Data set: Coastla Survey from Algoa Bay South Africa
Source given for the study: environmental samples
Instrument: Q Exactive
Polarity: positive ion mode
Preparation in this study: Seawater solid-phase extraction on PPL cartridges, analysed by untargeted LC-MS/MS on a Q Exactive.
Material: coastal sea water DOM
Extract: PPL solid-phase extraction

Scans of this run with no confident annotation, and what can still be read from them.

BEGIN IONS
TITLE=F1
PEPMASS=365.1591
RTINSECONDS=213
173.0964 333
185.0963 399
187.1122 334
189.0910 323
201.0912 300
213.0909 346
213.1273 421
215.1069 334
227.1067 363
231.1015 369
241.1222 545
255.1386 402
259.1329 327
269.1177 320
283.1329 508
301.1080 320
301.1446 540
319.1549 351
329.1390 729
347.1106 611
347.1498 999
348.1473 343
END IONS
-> Precursor loses H2O to 347.1498, 2 H2O to 329.1390, CH2O2 + H2O to 301.1446, C6H12O6 to 185.0963. No confident formula. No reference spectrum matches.

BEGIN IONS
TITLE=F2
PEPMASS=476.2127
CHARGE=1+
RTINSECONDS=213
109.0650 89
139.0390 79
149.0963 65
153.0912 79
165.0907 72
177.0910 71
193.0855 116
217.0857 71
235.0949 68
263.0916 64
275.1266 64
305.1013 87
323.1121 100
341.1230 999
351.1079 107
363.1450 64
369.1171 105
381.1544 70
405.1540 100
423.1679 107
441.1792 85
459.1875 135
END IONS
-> Best ion formula, uncertain: C21H34NO11+.
Peaks:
- 109.0650 = C7H9O+
- 139.0390 = C7H7O3+
- 149.0963 = C10H13O+
- 153.0912 = C9H13O2+
- 165.0907 = C10H13O2+
- 177.0910 = C11H13O2+
- 193.0855 = C11H13O3+
- 217.0857 = C13H13O3+
- 341.1230 = C16H21O8+
- 363.1450 = C19H23O7+
- 381.1544 = C19H25O8+
- 459.1875 = C21H31O11+

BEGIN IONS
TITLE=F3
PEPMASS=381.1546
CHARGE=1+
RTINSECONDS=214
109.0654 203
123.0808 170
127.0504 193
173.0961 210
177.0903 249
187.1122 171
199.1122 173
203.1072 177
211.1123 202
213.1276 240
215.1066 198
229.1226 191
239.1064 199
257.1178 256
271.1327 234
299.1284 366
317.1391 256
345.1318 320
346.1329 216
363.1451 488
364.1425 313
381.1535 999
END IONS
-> Best ion formula, uncertain: C19H25O8+.
Peaks:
- 109.0654 = C7H9O+
- 123.0808 = C8H11O+
- 173.0961 = C12H13O+
- 187.1122 = C13H15O+
- 199.1122 = C14H15O+
- 203.1072 = C13H15O2+
- 211.1123 = C15H15O+
- 213.1276 = C15H17O+
- 215.1066 = C14H15O2+
- 229.1226 = C15H17O2+
- 239.1064 = C16H15O2+
- 257.1178 = C16H17O3+
- 271.1327 = C17H19O3+
- 299.1284 = C18H19O4+
- 317.1391 = C18H21O5+
- 363.1451 = C19H23O7+
- 381.1535 = C19H25O8+ precursor

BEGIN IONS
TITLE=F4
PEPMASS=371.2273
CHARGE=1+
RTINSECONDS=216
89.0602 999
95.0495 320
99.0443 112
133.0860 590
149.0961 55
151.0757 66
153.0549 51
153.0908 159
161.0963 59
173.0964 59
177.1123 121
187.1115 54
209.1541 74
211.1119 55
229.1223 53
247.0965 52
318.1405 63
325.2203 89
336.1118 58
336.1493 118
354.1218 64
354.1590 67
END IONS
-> Best ion formula, uncertain: C16H35O9+.
Peaks:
- 89.0602 = C4H9O2+
- 95.0495 = C6H7O+
- 99.0443 = C5H7O2+
- 149.0961 = C10H13O+
- 151.0757 = C9H11O2+
- 153.0549 = C8H9O3+
- 153.0908 = C9H13O2+
- 161.0963 = C11H13O+
- 173.0964 = C12H13O+
- 177.1123 = C8H17O4+
- 187.1115 = C13H15O+
- 209.1541 = C13H21O2+

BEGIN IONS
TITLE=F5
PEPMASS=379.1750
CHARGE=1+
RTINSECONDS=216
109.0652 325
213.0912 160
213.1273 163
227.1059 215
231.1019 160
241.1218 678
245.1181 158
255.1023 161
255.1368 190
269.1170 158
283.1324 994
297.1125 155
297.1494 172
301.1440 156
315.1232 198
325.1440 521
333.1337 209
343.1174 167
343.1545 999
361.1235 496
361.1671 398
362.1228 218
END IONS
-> Precursor loses 2 H2O to 343.1545, C2H6O to 333.1337, 3 H2O to 325.1440. By mass alone: 109.0652 C7H9O+. No confident formula. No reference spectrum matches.

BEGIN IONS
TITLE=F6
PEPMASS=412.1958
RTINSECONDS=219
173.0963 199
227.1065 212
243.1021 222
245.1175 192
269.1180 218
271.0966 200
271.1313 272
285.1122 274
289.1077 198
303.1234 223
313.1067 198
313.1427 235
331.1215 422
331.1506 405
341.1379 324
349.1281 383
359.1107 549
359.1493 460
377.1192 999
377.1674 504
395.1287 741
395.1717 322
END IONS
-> Ion formula C20H30NO8+; adduct and structure open. This scan alone may not settle the call.

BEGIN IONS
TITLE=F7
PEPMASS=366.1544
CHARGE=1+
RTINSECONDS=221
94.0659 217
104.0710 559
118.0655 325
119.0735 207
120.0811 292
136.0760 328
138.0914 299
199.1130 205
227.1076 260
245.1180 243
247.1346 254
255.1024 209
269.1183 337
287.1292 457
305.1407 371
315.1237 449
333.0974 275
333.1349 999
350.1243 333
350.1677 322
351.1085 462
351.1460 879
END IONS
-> Best ion formula, uncertain: C18H24NO7+.
Peaks:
- 199.1130 = C14H15O+
- 227.1076 = C15H15O2+
- 245.1180 = C15H17O3+
- 255.1024 = C16H15O3+
- 269.1183 = C17H17O3+
- 287.1292 = C17H19O4+
- 350.1243 = C17H20NO7+

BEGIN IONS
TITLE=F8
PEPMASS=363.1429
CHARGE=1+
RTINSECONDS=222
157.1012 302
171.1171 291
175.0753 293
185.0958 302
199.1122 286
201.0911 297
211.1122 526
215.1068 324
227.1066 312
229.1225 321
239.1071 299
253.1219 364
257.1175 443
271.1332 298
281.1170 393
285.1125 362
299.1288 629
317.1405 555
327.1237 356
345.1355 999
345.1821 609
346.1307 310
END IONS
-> Precursor loses 2 H2O to 327.1237, CH2O2 + H2O to 299.1288, C6H10O5 to 201.0911. By mass alone: 171.1171 C13H15+, 157.1012 C12H13+. No confident formula. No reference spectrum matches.

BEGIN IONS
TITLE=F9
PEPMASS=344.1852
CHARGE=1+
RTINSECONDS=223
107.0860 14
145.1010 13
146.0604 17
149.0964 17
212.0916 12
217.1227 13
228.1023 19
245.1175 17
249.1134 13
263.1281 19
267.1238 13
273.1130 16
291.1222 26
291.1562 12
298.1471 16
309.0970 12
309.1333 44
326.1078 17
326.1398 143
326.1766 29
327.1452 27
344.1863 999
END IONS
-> Best ion formula, uncertain: C20H26NO4+.

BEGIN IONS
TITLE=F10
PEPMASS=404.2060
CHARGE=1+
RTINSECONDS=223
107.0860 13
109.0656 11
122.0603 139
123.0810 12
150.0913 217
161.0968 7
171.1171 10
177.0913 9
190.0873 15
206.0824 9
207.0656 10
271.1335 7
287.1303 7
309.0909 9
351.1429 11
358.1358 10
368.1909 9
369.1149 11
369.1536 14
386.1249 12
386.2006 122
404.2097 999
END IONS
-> C22H30NO6+; most likely C22H29NO6 as [M+H]+. No structure assigned.
Peaks:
- 107.0860 = C8H11+
- 109.0656 = C7H9O+
- 122.0603 = C7H8NO+
- 123.0810 = C8H11O+
- 150.0913 = C9H12NO+
- 171.1171 = C13H15+
- 177.0913 = C11H13O2+
- 190.0873 = C11H12NO2+
- 206.0824 = C11H12NO3+
- 207.0656 = C11H11O4+
- 404.2097 = C22H30NO6+ precursor
Candidates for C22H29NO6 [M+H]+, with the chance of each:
- Hydroxystemofoline, CCC(O)CC12C3CC4C5C(C)C(=C6OC(=O)C(C)=C6OC)OC5(O3)C1CCN42 (11%)
- other (89%)

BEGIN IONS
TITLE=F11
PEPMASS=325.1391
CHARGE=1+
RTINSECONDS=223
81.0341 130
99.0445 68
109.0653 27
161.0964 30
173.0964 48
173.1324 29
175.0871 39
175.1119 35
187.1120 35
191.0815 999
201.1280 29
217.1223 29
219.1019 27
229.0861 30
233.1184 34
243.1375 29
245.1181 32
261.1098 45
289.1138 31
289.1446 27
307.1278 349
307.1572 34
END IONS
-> [M+H]+ of C15H20N2O6; probably Quinoxalinedione + 2Methyl +, Cc1cc2[nH]c(=O)c(=O)n(CC(O)C(O)C(O)CO)c2cc1C or a near isomer.
Peaks:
- 81.0341 = C5H5O+
- 99.0445 = C5H7O2+
- 173.0964 = C12H13O+
- 191.0815 = C10H11N2O2+
Candidates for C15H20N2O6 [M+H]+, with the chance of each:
- Quinoxalinedione + 2Methyl +, Cc1cc2[nH]c(=O)c(=O)n(CC(O)C(O)C(O)CO)c2cc1C (26%)
- other (74%)

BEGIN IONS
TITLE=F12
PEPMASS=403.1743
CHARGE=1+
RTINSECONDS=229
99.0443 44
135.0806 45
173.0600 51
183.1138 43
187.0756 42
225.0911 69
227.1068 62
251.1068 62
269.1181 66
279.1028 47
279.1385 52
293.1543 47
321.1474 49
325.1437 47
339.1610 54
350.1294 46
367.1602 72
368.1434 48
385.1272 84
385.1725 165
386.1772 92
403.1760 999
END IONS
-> Ion formula C22H27O7+; adduct and structure open.
Peaks:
- 99.0443 = C5H7O2+
- 173.0600 = C11H9O2+
- 187.0756 = C12H11O2+
- 225.0911 = C15H13O2+
- 227.1068 = C15H15O2+
- 251.1068 = C17H15O2+
- 269.1181 = C17H17O3+
- 279.1385 = C19H19O2+
- 293.1543 = C20H21O2+
- 325.1437 = C20H21O4+
- 339.1610 = C21H23O4+
- 403.1760 = C22H27O7+ precursor

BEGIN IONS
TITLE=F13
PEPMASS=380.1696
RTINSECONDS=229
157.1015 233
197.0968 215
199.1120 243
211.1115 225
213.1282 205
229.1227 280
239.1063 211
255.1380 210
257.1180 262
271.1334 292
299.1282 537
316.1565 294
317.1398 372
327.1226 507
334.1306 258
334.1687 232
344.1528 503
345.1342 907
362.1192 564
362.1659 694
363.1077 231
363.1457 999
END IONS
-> Precursor loses H2O + NH3 to 345.1342. By mass alone: 157.1015 C12H13+. No confident formula. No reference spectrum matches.

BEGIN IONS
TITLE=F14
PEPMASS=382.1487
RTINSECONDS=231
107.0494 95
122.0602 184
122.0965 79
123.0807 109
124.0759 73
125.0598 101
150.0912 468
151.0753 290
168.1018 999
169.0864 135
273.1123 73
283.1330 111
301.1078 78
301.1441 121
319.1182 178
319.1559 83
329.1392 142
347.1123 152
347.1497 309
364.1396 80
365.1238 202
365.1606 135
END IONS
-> C18H24NO8+; most likely C18H23NO8 as [M+H]+. No structure assigned.
Peaks:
- 107.0494 = C7H7O+
- 122.0602 = C7H8NO+
- 122.0965 = C8H12N+
- 123.0807 = C8H11O+
- 124.0759 = C7H10NO+
- 125.0598 = C7H9O2+
- 150.0912 = C9H12NO+
- 151.0753 = C9H11O2+
- 168.1018 = C9H14NO2+
- 169.0864 = C9H13O3+
- 273.1123 = C16H17O4+
- 301.1078 = C17H17O5+
- 319.1182 = C17H19O6+
- 347.1123 = C18H19O7+
- 364.1396 = C18H22NO7+
- 365.1238 = C18H21O8+

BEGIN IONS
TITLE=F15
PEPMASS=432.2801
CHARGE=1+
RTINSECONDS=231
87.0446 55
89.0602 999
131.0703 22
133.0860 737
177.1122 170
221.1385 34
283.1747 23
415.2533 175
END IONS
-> Likely Nonaethylene glycol, OCCOCCOCCOCCOCCOCCOCCOCCOCCO (C18H38O10, [M+NH4]+).
Peaks:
- 87.0446 = C4H7O2+
- 89.0602 = C4H9O2+ (piece *CCOCCO)
- 177.1122 = C8H17O4+ (piece *CCOCCOCCOCCO)
Candidates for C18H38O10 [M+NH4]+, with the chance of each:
- Nonaethylene glycol, OCCOCCOCCOCCOCCOCCOCCOCCOCCO (88%)
- other (12%)

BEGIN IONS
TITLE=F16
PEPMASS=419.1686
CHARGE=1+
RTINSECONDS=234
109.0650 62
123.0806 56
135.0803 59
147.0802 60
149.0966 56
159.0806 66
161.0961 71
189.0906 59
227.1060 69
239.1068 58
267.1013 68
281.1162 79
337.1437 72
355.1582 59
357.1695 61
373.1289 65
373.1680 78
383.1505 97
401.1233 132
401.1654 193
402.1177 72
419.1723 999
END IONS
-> Precursor loses C2H6O to 373.1289, C6H12O6 to 239.1068. By mass alone: 161.0961 C11H13O+, 149.0966 C10H13O+, 123.0806 C8H11O+, 109.0650 C7H9O+. No confident formula. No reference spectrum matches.

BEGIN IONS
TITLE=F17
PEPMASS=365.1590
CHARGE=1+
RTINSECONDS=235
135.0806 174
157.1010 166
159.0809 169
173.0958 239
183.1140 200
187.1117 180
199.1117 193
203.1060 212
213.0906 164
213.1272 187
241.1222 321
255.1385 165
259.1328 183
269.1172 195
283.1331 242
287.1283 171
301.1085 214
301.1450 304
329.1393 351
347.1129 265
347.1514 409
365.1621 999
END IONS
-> C19H25O7+; most likely C19H24O7 as [M+H]+. No structure assigned.
Peaks:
- 157.1010 = C12H13+
- 159.0809 = C11H11O+
- 173.0958 = C12H13O+
- 187.1117 = C13H15O+
- 199.1117 = C14H15O+
- 213.0906 = C14H13O2+
- 213.1272 = C15H17O+
- 241.1222 = C16H17O2+
- 255.1385 = C17H19O2+
- 259.1328 = C16H19O3+
- 269.1172 = C17H17O3+
- 283.1331 = C18H19O3+
- 287.1283 = C17H19O4+
- 301.1085 = C17H17O5+
- 301.1450 = C18H21O4+
- 329.1393 = C19H21O5+
- 365.1621 = C19H25O7+ precursor

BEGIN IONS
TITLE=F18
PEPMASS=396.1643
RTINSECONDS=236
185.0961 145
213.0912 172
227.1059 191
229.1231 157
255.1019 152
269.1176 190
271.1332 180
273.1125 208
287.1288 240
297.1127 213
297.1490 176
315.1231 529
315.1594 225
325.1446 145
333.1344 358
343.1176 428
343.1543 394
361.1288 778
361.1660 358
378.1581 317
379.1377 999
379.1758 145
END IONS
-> C19H26NO8+; most likely C19H22O8 as [M+NH4]+. No structure assigned.
Peaks:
- 185.0961 = C13H13O+
- 213.0912 = C14H13O2+
- 229.1231 = C15H17O2+
- 255.1019 = C16H15O3+
- 269.1176 = C17H17O3+
- 271.1332 = C17H19O3+
- 273.1125 = C16H17O4+
- 287.1288 = C17H19O4+
- 297.1127 = C18H17O4+
- 315.1231 = C18H19O5+
- 333.1344 = C18H21O6+
- 343.1176 = C19H19O6+
- 361.1288 = C19H21O7+

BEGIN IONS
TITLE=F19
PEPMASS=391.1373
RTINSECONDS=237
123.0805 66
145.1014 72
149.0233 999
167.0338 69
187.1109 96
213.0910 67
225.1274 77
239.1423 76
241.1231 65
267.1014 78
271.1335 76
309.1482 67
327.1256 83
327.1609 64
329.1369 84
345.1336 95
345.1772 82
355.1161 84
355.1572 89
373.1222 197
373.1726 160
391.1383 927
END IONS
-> Best ion formula, uncertain: C20H23O8+. This scan alone may not settle the call.
Peaks:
- 123.0805 = C8H11O+
- 149.0233 = C8H5O3+
- 167.0338 = C8H7O4+
- 213.0910 = C14H13O2+
- 225.1274 = C16H17O+
- 241.1231 = C16H17O2+
- 267.1014 = C17H15O3+
- 271.1335 = C17H19O3+
- 345.1336 = C19H21O6+
- 391.1383 = C20H23O8+ precursor

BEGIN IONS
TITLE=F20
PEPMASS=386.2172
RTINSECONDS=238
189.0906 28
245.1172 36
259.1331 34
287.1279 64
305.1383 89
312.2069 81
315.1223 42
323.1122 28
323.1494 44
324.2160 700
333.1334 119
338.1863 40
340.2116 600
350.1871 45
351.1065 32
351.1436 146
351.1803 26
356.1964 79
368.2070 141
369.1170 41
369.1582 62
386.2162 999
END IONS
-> Best ion formula, uncertain: C19H32NO7+. This spectrum alone may not be enough to confirm it.

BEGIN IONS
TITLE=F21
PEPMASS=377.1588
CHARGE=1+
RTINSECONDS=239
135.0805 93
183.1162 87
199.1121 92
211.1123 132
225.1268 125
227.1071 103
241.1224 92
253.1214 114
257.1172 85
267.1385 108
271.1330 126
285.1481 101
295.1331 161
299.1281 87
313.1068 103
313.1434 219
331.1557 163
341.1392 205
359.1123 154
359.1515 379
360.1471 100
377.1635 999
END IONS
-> Precursor loses 2 H2O to 341.1392, CH2O2 to 331.1557, CH2O2 + H2O to 313.1434. No confident formula. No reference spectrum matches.

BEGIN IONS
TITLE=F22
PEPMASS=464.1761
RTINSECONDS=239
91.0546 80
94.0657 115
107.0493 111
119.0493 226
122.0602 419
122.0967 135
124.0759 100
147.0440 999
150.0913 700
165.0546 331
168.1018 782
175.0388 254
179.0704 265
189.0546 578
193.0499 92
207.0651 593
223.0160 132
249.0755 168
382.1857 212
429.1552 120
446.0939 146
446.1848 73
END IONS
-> Best ion formula, uncertain: C19H30NO12+.
Peaks:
- 91.0546 = C7H7+
- 107.0493 = C7H7O+
- 119.0493 = C8H7O+
- 147.0440 = C9H7O2+
- 150.0913 = C9H12NO+
- 165.0546 = C9H9O3+
- 168.1018 = C9H14NO2+
- 175.0388 = C10H7O3+
- 179.0704 = C10H11O3+
- 189.0546 = C11H9O3+
- 193.0499 = C10H9O4+
- 207.0651 = C11H11O4+
- 249.0755 = C13H13O5+
